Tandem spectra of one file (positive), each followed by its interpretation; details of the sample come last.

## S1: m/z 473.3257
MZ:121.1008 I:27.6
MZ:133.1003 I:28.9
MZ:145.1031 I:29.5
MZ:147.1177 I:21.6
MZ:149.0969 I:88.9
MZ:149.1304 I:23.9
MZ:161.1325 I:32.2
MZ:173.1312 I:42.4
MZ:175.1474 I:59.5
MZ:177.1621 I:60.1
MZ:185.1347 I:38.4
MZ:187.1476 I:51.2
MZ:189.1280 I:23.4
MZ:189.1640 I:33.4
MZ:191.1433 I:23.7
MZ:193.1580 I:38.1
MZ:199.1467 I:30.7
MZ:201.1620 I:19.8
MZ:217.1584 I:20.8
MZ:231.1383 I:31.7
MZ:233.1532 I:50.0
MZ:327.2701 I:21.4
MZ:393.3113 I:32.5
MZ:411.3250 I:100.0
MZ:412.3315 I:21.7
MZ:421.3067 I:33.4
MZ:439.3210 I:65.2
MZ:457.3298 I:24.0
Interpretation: Tentative composition C29H45O5+. Confidence 0.58. Observed at 6.4 min.
Annotated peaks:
  412.3315 = C28H44O2+•
  411.3250 = C28H43O2+
  233.1532 = C15H21O2+
  231.1383 = C15H19O2+
  217.1584 = C15H21O+
  199.1467 = C15H19+
  193.1580 = C13H21O+
  191.1433 = C13H19O+
  189.1640 = C14H21+
  187.1476 = C14H19+
  175.1474 = C13H19+
  173.1312 = C13H17+
  161.1325 = C12H17+
  133.1003 = C10H13+
  121.1008 = C9H13+

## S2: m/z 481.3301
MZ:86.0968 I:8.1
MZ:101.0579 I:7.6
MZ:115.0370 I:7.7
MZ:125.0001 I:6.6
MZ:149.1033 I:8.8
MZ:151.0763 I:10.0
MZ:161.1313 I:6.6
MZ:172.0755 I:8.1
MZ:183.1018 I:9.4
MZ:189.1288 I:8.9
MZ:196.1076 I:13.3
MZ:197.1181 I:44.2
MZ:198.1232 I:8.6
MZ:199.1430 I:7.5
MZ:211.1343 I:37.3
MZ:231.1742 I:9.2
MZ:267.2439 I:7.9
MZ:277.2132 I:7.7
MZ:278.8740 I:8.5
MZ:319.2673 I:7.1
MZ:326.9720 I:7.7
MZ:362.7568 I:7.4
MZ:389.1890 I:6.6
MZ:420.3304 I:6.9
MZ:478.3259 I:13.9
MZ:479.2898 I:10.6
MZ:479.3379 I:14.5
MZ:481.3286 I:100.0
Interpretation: By mass alone: 161.1313 C12H17+, 86.0968 C5H12N+. Often a marker: 86.0968 (leucine or isoleucine immonium); isomers are possible. No formula scored well. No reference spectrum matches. Observed at 6.5 min.

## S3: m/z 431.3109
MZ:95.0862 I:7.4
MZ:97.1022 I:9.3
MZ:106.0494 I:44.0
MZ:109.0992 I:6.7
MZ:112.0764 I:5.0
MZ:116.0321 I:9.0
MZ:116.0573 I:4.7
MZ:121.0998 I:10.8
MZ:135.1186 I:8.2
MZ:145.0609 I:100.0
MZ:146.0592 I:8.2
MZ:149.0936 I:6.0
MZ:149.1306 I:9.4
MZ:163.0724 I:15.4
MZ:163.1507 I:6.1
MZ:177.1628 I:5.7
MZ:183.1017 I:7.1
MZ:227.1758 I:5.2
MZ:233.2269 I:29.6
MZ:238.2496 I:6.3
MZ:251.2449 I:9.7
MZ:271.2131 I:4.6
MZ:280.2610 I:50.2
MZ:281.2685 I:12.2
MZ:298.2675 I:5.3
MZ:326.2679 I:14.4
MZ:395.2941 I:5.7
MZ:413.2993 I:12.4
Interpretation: Ion C22H43N2O6+, likely [M+H]+ of C22H42N2O6; structure open. Likely class: Carboxylic acids and derivatives. A better scan would help confirm this. Confidence 0.92. Observed at 6.5 min.
Annotated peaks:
  413.2993 = C22H41N2O5+
  326.2679 = C19H36NO3+
  233.2269 = C17H29+
  227.1758 = C12H23N2O2+
  183.1017 = C10H15O3+
  177.1628 = C13H21+
  146.0592 = C9H8NO+
  145.0609 = C5H9N2O3+
  106.0494 = C3H8NO3+
  95.0862 = C7H11+
Ranked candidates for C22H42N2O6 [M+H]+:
  N-3-hydroxy-13-methyl-hexadecanoyl glycyl-serine, CC(C)CCCCCCCCCCCC(O)CC(=O)NCC(=O)NC(CO)C(=O)O (27%)
  CCCCCCCCCCCCCCC(O)CC(=O)NCC(=O)NC(CO)C(=O)O (in silico) (4%)
  not listed (69%)

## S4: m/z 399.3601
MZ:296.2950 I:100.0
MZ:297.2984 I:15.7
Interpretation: Likely pendecamaine, CCCCCCCCCCCCCCCC(=O)NCCC[N+](C)(C)CC(=O)[O-] or a close isomer (C23H46N2O3, [M+H]+). Likely class: Carboxylic acids and derivatives. Confidence 0.80. Observed at 6.5 min.
Annotated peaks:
  296.2950 = C19H38NO+
Ranked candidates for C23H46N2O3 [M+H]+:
  pendecamaine, CCCCCCCCCCCCCCCC(=O)NCCC[N+](C)(C)CC(=O)[O-] (80%)
  not listed (20%)

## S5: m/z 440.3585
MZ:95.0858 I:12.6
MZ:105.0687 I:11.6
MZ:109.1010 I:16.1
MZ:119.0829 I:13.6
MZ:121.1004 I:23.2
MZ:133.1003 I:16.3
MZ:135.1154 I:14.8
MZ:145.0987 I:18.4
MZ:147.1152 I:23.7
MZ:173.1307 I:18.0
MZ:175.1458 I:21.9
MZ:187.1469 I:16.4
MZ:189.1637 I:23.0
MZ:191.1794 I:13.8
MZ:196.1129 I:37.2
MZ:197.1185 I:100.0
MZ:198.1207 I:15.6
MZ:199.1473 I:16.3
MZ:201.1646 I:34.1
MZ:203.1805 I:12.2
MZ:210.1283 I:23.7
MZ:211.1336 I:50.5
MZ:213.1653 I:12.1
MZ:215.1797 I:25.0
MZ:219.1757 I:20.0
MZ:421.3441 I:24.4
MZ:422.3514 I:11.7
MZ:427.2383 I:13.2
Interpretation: Tentative composition C30H47O2+. The selected precursor is its M+1 isotope peak. Observed at 6.5 min.

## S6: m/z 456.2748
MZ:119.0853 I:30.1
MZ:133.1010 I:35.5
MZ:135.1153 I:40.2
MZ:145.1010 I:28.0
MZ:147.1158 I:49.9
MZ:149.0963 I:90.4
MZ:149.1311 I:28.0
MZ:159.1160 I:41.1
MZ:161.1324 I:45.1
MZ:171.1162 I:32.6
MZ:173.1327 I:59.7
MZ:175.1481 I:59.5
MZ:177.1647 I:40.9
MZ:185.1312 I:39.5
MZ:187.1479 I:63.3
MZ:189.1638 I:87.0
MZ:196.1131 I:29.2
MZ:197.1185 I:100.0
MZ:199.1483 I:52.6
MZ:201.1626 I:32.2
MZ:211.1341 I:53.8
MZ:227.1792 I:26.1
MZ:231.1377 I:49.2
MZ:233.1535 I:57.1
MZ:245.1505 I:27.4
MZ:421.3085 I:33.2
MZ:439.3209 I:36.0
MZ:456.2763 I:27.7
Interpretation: Ranked ion formulas (unconfirmed): C27H38NO5+ 0.76. If C27H38NO5+: peaks explained: 233.1535 C15H21O2+, 231.1377 C15H19O2+, 227.1792 C17H23+, 201.1626 C15H21+, 199.1483 C15H19+, 189.1638 C14H21+, 187.1479 C14H19+, 185.1312 C14H17+, 175.1481 C13H19+, 173.1327 C13H17+, 171.1162 C13H15+, 161.1324 C12H17+, 159.1160 C12H15+, 149.1311 C11H17+, 149.0963 C10H13O+, 147.1158 C11H15+, 145.1010 C11H13+, 133.1010 C10H13+, 119.0853 C9H11+. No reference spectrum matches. Observed at 6.6 min.

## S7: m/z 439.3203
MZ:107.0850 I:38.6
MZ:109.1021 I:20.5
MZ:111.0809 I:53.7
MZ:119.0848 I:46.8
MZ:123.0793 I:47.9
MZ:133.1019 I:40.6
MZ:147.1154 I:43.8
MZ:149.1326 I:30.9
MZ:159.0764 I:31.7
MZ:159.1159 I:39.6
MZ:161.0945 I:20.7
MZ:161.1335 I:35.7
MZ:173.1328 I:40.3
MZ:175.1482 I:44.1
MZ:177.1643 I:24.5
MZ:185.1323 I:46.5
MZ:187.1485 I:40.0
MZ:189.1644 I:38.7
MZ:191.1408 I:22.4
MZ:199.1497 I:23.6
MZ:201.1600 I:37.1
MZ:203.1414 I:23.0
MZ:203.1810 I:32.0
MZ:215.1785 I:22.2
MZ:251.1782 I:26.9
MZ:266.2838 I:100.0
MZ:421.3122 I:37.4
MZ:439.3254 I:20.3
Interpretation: Tentative composition C29H43O3+. Observed at 6.6 min.

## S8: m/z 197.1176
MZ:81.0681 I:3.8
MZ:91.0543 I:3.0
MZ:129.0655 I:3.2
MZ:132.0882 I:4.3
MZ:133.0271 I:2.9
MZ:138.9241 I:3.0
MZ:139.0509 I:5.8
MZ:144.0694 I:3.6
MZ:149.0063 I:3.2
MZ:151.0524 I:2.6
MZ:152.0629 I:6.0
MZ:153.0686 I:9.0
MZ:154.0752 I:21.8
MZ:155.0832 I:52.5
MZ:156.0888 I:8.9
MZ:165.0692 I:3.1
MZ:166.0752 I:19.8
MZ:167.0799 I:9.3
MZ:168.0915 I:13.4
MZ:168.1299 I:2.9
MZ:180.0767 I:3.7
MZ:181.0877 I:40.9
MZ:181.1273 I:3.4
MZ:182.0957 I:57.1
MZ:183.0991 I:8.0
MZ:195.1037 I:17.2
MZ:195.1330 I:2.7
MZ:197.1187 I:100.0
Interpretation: Neutral losses: CH5N to 166.0752. By mass alone: 91.0543 C7H7+. No formula scored well. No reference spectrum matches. Observed at 6.7 min.

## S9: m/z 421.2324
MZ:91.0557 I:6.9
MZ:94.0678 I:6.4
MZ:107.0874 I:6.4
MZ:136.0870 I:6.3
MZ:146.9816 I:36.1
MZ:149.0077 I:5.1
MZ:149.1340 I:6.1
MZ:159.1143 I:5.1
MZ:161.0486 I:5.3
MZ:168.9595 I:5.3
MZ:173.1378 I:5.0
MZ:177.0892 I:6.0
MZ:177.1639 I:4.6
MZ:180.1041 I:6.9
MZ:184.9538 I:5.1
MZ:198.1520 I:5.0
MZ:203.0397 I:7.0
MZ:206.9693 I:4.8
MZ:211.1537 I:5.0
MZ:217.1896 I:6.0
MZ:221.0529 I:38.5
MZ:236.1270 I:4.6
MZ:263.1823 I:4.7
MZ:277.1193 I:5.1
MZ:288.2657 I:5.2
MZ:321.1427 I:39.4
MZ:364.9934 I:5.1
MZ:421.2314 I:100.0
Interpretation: Tentatively Tri(butoxyethyl)phosphate, CCCCOCCOP(=O)(OCCOCCCC)OCCOCCCC (C18H39O7P, [M+Na]+). Observed at 6.7 min.

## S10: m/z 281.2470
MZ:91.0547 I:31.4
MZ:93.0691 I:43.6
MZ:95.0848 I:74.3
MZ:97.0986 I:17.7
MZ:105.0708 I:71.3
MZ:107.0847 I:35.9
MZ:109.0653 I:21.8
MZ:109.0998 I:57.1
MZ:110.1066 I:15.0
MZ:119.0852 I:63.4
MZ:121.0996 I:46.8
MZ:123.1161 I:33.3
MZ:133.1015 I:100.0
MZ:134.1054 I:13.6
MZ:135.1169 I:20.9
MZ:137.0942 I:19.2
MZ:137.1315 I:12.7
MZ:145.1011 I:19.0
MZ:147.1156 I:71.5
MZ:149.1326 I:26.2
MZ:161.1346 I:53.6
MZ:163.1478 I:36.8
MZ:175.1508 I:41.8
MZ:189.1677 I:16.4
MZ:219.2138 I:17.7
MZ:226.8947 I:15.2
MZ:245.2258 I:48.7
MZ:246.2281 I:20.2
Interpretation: Ion formula C18H33O2+; adduct and structure open. Likely class: Fatty Acyls. A better scan would help confirm this. Confidence 0.98. Observed at 6.7 min.
Annotated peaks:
  245.2258 = C18H29+
  163.1478 = C12H19+
  149.1326 = C11H17+
  147.1156 = C11H15+
  145.1011 = C11H13+
  137.1315 = C10H17+
  135.1169 = C10H15+
  133.1015 = C10H13+
  123.1161 = C9H15+
  119.0852 = C9H11+
  109.0653 = C7H9O+
  107.0847 = C8H11+
  95.0848 = C7H11+
  93.0691 = C7H9+
  91.0547 = C7H7+

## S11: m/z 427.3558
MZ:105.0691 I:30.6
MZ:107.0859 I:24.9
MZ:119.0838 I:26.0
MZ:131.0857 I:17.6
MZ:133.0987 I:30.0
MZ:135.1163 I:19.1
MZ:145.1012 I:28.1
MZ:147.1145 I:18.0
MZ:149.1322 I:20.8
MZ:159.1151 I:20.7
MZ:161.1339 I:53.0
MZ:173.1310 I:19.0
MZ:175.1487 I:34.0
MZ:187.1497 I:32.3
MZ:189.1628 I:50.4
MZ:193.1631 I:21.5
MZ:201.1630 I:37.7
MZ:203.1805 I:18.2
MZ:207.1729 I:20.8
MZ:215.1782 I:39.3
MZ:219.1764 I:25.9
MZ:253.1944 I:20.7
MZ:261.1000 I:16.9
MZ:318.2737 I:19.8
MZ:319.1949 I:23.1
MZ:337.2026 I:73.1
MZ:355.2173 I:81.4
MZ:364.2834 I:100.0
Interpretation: Tentative composition C29H47O2+. A better scan would help confirm this. Observed at 6.7 min.

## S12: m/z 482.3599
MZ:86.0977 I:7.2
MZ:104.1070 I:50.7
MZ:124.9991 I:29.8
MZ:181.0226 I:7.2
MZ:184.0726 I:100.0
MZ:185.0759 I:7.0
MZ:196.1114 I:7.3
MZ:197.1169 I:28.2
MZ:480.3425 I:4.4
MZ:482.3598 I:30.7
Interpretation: Probably LPC O-16:0, C24H52NO6P, as [M+H]+. Confidence 0.72. Observed at 6.8 min.
Annotated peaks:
  482.3598 = precursor
  197.1169 = C11H17O3+
  184.0726 = C5H15NO4P+
  124.9991 = C2H6O4P+
  104.1070 = C5H14NO+

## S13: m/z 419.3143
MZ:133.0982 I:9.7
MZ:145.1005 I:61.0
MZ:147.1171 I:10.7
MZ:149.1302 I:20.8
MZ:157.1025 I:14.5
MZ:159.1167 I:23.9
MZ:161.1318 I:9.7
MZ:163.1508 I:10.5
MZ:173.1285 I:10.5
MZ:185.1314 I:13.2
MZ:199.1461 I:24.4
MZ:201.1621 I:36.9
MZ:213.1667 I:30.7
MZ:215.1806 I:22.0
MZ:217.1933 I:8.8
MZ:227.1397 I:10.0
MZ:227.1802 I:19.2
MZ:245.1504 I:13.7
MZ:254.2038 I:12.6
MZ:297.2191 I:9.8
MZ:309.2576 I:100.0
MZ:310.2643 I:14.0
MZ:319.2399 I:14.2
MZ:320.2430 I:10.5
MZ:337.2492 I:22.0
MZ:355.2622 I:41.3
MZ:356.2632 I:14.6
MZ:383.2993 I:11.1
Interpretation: Ion formula C26H43O4+; adduct and structure open. A better scan would help confirm this. Confidence 0.93. Observed at 6.9 min.
Annotated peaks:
  355.2622 = C24H35O2+
  319.2399 = C24H31+
  310.2643 = C23H34+•
  309.2576 = C23H33+
  185.1314 = C14H17+
  161.1318 = C12H17+
  159.1167 = C12H15+
  147.1171 = C11H15+
  145.1005 = C11H13+
Ranked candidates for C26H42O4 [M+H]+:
  COC(=O)CCC(C)C1CCC2C3CCC4CC(OC)CCC4(C)C3CC(=O)C12C (4%)
  COC(=O)CCC(C)C1CCC2C3C(=O)CC4CC(OC)CCC4(C)C3CCC12C (3%)
  COC(=O)CCC(C)C1CCC2C3C(OC)CC4CC(=O)CCC4(C)C3CCC12C (3%)
  not listed (90%)

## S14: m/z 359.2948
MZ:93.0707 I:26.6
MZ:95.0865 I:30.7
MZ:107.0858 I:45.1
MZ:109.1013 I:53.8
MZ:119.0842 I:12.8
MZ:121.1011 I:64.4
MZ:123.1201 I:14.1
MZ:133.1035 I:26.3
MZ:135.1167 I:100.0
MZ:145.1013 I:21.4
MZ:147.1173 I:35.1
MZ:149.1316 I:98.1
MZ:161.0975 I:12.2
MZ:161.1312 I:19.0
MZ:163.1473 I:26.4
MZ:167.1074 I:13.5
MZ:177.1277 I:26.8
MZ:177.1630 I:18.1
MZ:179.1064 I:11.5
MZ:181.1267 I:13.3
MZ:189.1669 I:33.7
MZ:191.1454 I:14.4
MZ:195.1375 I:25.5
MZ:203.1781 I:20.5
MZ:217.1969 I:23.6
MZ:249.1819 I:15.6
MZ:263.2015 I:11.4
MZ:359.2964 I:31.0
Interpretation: Tentatively Lithocholic acid, CC(CCC(=O)O)C1CCC2C3CCC4CC(O)CCC4(C)C3CCC12C (C24H40O3, [M+H-H2O]+). Likely class: Steroids and steroid derivatives. Confidence 0.58. Observed at 6.9 min.
Annotated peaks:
  359.2964 = precursor
  203.1781 = C15H23+
  195.1375 = C12H19O2+
  179.1064 = C11H15O2+
  177.1630 = C13H21+
  177.1277 = C12H17O+
  163.1473 = C12H19+
  161.1312 = C12H17+
  149.1316 = C11H17+
  147.1173 = C11H15+
  145.1013 = C11H13+
  135.1167 = C10H15+
  121.1011 = C9H13+
  119.0842 = C9H11+
  109.1013 = C8H13+
  107.0858 = C8H11+
Ranked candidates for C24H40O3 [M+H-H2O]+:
  Lithocholic acid, CC(CCC(=O)O)C1CCC2C3CCC4CC(O)CCC4(C)C3CCC12C (58%)
  CC(CCC(=O)O)C1CCC2C3CCC4CCCC(O)C4(C)C3CCC12C (4%)
  7alpha-Hydroxy-5beta-cholan-24-oic Acid, CC(CCC(=O)O)C1CCC2C3C(O)CC4CCCCC4(C)C3CCC12C (3%)
  not listed (35%)

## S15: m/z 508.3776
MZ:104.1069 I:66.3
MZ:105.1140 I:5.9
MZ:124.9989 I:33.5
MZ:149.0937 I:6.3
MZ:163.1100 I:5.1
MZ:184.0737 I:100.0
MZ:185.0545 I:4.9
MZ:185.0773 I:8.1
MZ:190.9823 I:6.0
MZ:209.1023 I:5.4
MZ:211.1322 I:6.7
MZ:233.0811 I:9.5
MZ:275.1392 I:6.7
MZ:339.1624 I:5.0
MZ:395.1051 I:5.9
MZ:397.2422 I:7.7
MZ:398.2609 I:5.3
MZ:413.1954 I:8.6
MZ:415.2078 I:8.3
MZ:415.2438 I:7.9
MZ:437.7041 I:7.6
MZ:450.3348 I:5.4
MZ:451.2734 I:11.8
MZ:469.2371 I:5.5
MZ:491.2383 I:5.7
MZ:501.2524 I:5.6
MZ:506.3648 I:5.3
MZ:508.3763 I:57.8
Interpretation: Tentative composition C26H55NO6P+. Likely class: Glycerophospholipids. Confidence 0.85. Observed at 6.9 min.
Annotated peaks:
  508.3763 = precursor
  450.3348 = C23H49NO5P+
  275.1392 = C13H24O4P+
  211.1322 = C12H19O3+
  184.0737 = C5H15NO4P+
  124.9989 = C2H6O4P+
  104.1069 = C5H14NO+

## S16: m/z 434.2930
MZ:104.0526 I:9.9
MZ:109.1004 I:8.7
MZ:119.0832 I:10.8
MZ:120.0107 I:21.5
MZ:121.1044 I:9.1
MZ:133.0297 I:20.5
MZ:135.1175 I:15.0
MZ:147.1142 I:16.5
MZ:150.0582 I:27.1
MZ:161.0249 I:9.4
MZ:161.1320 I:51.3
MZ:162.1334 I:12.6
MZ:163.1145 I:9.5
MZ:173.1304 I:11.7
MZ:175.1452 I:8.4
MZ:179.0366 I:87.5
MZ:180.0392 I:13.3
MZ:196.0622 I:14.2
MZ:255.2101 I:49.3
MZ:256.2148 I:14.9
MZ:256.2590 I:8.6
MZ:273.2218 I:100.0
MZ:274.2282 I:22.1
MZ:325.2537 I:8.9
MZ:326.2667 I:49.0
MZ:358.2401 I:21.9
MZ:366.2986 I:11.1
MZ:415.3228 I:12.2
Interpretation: [M+H]+ of C22H43NO5S; a weak lead is CCCCCCCCCCCCCCCC(=O)NC(CSCC(O)CO)C(=O)O or something close to it. Confidence 0.65. Observed at 6.9 min.
Annotated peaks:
  366.2986 = C22H40NO3+
  358.2401 = C19H36NO3S+
  326.2667 = C19H36NO3+
  325.2537 = C20H37OS+
  274.2282 = C19H30O+•
  273.2218 = C19H29O+
  255.2101 = C19H27+
  179.0366 = C6H11O4S+
  163.1145 = C8H19OS+
  161.1320 = C12H17+
  150.0582 = C5H12NO2S+
  135.1175 = C10H15+
  120.0107 = C3H6NO2S+
  109.1004 = C8H13+
  104.0526 = C4H10NS+
Ranked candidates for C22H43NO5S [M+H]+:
  CCCCCCCCCCCCCCCC(=O)NC(CSCC(O)CO)C(=O)O (65%)
  CCCCCCCCCCCCCCCC(=O)NC(CSC(CO)CO)C(=O)O (5%)
  not listed (30%)

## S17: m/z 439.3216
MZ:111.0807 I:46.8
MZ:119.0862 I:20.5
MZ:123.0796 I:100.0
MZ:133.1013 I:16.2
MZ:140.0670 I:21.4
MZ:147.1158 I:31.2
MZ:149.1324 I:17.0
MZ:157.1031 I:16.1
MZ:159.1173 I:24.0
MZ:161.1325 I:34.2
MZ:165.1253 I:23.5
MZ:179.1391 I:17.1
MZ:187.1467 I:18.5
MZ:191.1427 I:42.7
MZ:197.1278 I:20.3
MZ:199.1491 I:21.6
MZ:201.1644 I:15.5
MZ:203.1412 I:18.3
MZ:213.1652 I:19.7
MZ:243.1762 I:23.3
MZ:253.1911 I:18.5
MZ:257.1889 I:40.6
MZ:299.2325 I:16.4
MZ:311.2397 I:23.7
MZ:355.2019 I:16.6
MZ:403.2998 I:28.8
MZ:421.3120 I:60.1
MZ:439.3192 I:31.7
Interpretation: Tentative composition C29H43O3+. Observed at 7.0 min.

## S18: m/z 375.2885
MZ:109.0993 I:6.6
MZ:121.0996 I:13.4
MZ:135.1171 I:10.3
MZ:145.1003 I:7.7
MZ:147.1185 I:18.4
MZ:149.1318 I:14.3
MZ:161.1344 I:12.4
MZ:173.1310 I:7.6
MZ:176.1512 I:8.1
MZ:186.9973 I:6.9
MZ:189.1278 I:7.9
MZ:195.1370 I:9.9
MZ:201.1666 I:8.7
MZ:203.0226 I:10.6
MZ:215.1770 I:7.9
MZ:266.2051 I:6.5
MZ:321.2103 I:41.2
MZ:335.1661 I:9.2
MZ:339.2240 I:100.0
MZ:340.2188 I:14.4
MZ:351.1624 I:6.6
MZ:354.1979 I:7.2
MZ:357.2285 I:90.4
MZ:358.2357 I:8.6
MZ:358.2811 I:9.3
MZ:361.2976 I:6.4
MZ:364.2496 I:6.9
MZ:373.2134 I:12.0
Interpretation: Tentative composition C24H39O3+. Some main peaks are unassigned, so the spectrum may be mixed. Observed at 7.0 min.

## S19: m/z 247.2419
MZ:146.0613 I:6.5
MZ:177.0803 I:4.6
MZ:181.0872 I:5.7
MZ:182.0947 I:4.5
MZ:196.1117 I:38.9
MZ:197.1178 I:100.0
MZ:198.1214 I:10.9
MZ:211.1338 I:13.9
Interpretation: Tentative composition C18H31+. Another ion of the same compound would help confirm this. Some main peaks are unassigned, so the spectrum may be mixed. Observed at 7.1 min.

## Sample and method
Organism: Mus musculus
Acquired on: impact
Health: healthy
Method: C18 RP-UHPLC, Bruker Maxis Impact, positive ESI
Material: caecum tissue
Extract: methanol-water (1:1)
Dataset: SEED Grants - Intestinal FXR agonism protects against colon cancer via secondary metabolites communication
